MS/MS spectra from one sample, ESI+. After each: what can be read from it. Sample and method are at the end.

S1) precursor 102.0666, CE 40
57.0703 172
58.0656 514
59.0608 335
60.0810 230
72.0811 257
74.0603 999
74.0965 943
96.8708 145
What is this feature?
Neutral losses: HNCO to 59.0608. C3H8N3O+; most likely C3H7N3O as [M+H]+. No structure assigned. The spectrum may be mixed. It comes off at 25.1 min.

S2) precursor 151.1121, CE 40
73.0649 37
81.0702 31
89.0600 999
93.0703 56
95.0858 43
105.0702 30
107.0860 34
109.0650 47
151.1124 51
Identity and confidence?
Assigned ions: 109.0650 C7H9O+, 93.0703 C7H9+. The ion is C10H15O+. Much of the strong signal is not assigned to this ion. The spectrum may be mixed. It comes off at 25.1 min.

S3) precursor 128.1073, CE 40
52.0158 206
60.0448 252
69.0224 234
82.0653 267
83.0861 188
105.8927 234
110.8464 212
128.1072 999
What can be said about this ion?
Neutral losses: CH3NO to 83.0861, C2H6O to 82.0653, C5H8 to 60.0448. C7H14NO+; most likely C7H13NO as [M+H]+. No structure assigned. The spectrum may be mixed. It comes off at 25.1 min.

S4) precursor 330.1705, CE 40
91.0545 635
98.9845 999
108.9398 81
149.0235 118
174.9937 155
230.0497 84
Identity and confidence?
Ion formula probably C19H24NO4+. Much of the strong signal is not assigned to this ion. It comes off at 25.2 min.

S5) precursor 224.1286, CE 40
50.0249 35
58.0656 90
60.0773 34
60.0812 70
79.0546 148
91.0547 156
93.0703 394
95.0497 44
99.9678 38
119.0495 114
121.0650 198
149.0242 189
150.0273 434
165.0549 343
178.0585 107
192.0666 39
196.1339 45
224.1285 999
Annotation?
Neutral losses: CO to 196.1339, C3H9N to 165.0549. Peaks explained: 165.0549 C9H9O3+, 121.0650 C8H9O+, 93.0703 C7H9+, 91.0547 C7H7+. The ion is C12H18NO3+. It comes off at 25.2 min.
Chance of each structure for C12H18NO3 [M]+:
  tyrosine betaine, C[N+](C)(C)C(Cc1ccc(O)cc1)C(=O)O 10%
  C[N+](C)(C)CC(OC(=O)O)c1ccccc1 (in silico) 5%
  other 85%

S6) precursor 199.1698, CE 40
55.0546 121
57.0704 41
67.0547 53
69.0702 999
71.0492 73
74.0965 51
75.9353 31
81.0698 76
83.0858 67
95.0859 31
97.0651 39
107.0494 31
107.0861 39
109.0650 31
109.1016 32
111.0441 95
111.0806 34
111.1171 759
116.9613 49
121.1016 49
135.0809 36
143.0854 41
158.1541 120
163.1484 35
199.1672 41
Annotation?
C12H23O2+; most likely C12H22O2 as [M+H]+. No structure assigned. It comes off at 25.2 min.

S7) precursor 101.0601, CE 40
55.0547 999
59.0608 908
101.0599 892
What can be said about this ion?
Neutral losses: CH2O2 to 55.0547. C5H9O2+; most likely C5H8O2 as [M+H]+. No structure assigned. It comes off at 25.2 min.
Chance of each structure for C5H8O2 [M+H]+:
  Glutaraldehyde, O=CCCCC=O 12%
  Acetylacetone, CC(=O)CC(C)=O 5%
  Tiglic acid, CC=C(C)C(=O)O 5%
  Allyl acetate, C=CCOC(C)=O 4%
  2(3H)-Furanone, dihydro-3-methyl-, (R)-, CC1CCOC1=O 4%
  other 70%

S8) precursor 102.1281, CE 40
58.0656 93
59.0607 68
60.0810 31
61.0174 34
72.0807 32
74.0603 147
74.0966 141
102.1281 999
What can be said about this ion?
Neutral losses: C2H4 to 74.0966. Assigned ions: 74.0966 C4H12N+, 72.0807 C4H10N+, 58.0656 C3H8N+. C6H16N+; most likely C6H15N as [M+H]+. No structure assigned. The spectrum may be mixed. It comes off at 25.2 min.
Chance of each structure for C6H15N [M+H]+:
  Triethylamine, CCN(CC)CC 39%
  hexylamine, CCCCCCN 5%
  other 56%

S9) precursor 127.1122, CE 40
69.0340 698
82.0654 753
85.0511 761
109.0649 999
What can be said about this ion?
Ion formula probably C8H15O+. The spectrum may be mixed. It comes off at 25.2 min.

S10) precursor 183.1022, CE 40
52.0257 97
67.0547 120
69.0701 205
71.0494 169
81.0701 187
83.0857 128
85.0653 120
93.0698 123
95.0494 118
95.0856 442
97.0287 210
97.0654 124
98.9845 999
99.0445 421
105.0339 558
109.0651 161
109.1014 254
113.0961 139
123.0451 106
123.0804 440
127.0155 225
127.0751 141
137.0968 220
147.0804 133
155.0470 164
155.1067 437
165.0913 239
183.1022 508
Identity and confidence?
Neutral losses: H2O to 165.0913, CO to 155.1067, C2H4O2 to 123.0804, C2H2O3 to 109.1014. Peaks explained: 155.1067 C9H15O2+, 123.0804 C8H11O+, 105.0339 C7H5O+, 95.0856 C7H11+. The ion is C10H15O3+. It comes off at 25.2 min.

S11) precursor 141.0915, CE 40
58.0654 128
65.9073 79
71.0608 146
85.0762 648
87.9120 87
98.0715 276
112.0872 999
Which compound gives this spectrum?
C8H13O2+; most likely C8H12O2 as [M+H]+. No structure assigned. The spectrum may be mixed. It comes off at 25.3 min.

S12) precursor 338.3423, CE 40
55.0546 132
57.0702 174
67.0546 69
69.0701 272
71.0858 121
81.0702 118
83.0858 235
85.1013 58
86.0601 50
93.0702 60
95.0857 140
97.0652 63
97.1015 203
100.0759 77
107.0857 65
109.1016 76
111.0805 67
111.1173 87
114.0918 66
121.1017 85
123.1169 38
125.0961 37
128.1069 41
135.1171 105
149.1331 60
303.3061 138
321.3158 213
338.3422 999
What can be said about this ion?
Neutral losses: NH3 to 321.3158, H2O + NH3 to 303.3061. Fragments: 321.3158 C22H41O+, 97.1015 C7H13+, 95.0857 C7H11+, 83.0858 C6H11+, 69.0701 C5H9+, 57.0702 C4H9+. C22H44NO+; most likely C22H43NO as [M+H]+. No structure assigned. Class: Fatty Acyls. It comes off at 25.3 min.

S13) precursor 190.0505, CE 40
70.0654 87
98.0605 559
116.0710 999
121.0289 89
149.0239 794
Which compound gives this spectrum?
Fragment formulas: 149.0239 C8H5O3+, 121.0289 C7H5O2+. Ion formula probably C10H8NO3+. The spectrum may be mixed. It comes off at 25.3 min.

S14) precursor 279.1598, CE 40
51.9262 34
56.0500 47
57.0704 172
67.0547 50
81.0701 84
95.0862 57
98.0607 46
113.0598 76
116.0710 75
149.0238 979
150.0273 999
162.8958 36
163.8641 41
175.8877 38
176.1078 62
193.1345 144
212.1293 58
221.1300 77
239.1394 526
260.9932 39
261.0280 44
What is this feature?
Fragment formulas: 149.0238 C8H5O3+, 113.0598 C6H9O2+, 95.0862 C7H11+, 81.0701 C6H9+, 67.0547 C5H7+, 57.0704 C4H9+. The ion is C16H23O4+. Much of the strong signal is not assigned to this ion. It comes off at 25.3 min.

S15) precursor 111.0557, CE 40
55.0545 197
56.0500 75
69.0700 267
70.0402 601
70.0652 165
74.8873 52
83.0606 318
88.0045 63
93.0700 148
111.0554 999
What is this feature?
Neutral losses: CO to 83.0606. Main product ions: 83.0606 C4H7N2+, 55.0545 C4H7+. C5H7N2O+; most likely C5H6N2O as [M+H]+. No structure assigned. The spectrum may be mixed. It comes off at 25.3 min.

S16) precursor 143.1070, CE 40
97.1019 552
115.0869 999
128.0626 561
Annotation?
Neutral losses: CH2O2 to 97.1019. The ion is C8H15O2+. It comes off at 25.3 min.

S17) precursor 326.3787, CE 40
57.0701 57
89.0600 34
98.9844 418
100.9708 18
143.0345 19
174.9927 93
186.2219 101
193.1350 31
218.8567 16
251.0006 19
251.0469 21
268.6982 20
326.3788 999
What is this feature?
Fragments: 186.2219 C12H28N+, 57.0701 C4H9+. The ion is C22H48N+. It comes off at 25.3 min.

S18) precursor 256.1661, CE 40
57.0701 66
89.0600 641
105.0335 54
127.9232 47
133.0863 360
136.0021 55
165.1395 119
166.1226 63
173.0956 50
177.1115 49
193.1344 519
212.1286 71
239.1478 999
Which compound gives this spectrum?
Ion formula probably C12H22N3O3+. Another ion of the same compound would help confirm this. The spectrum may be mixed. It comes off at 25.4 min.

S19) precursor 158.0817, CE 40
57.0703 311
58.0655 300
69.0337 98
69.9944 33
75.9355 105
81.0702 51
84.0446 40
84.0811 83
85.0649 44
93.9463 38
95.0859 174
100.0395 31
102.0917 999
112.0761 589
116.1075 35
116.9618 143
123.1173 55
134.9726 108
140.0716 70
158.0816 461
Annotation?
Neutral losses: CH2O2 to 112.0761. Peaks explained: 112.0761 C6H10NO+, 102.0917 C5H12NO+, 84.0811 C5H10N+, 69.0337 C4H5O+, 58.0655 C3H8N+, 57.0703 C4H9+. C7H12NO3+; most likely C7H11NO3 as [M+H]+. No structure assigned. The spectrum may be mixed. It comes off at 25.4 min.

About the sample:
MS platform: Thermo Q Exactive HF-X Orbitrap
Preparation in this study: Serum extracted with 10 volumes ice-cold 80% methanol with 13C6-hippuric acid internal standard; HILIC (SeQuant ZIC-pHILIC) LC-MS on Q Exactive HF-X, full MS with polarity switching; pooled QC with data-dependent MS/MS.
Run type: pooled QC
Method: positive ion data-dependent MS/MS
Sample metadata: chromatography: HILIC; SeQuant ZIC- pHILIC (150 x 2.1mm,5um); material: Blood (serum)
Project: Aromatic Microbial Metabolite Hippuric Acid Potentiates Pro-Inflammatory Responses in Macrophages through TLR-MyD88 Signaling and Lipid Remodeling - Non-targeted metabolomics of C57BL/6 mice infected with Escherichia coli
